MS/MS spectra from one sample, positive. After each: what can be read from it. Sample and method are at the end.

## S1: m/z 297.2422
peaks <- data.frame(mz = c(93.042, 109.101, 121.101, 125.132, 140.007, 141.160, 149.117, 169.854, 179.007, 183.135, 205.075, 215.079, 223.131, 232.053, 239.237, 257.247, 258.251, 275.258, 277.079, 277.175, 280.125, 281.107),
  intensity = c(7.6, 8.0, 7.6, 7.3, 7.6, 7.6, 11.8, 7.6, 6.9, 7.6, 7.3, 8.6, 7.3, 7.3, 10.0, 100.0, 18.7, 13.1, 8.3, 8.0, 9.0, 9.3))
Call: Best ion formula, uncertain: C18H33O3+. tR 2.2 min.
Peaks: 109.101 C8H13+ | 121.101 C9H13+ | 125.132 C9H17+ | 149.117 C7H17O3+ | 183.135 C11H19O2+ | 239.237 C16H31O+

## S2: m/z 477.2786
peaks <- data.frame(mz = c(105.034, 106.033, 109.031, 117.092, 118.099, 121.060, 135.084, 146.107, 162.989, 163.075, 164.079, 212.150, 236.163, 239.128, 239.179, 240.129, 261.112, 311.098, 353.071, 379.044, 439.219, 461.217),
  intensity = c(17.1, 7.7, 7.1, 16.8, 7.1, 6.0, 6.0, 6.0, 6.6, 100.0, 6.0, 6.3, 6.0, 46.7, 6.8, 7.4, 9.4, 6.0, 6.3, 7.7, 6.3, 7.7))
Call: Best ion formula, uncertain: C22H41N2O9+. This ion alone may not settle the call. tR 4.1 min.
Peaks: 105.034 C7H5O+ | 117.092 C6H13O2+ | 121.060 C3H9N2O3+ | 163.075 C10H11O2+ | 236.163 C14H22NO2+ | 239.128 C13H19O4+ | 239.179 C18H23+ | 261.112 C15H17O4+

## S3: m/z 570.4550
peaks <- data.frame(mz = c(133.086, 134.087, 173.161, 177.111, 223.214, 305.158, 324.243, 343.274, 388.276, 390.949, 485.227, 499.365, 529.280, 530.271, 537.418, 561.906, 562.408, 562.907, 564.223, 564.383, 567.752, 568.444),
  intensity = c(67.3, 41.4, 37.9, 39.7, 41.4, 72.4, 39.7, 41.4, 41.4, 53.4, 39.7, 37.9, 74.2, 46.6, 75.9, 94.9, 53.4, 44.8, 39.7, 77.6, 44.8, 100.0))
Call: Best ion formula, uncertain: C29H64NO9+. The call may need more than this one scan. tR 7.8 min.

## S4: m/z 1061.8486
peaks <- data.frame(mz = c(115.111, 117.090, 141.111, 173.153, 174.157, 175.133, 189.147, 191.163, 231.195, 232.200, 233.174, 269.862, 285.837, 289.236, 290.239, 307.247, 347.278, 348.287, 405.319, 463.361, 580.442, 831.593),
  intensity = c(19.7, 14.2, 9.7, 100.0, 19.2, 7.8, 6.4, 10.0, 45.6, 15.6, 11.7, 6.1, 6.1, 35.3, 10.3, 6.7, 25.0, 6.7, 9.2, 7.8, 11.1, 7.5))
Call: Best ion formula, uncertain: C71H113O6+. This ion alone may not settle the call. tR 8.5 min.
Peaks: 115.111 C7H15O+ | 117.090 C6H13O2+ | 173.153 C10H21O2+ | 175.133 C9H19O3+ | 189.147 C10H21O3+ | 191.163 C10H23O3+ | 231.195 C13H27O3+ | 233.174 C12H25O4+ | 289.236 C16H33O4+ | 307.247 C16H35O5+ | 347.278 C19H39O5+ | 405.319 C22H45O6+

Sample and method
Sample origin: Homo sapiens
Acquired on: maXis
Sample: material: skin swab
Dataset: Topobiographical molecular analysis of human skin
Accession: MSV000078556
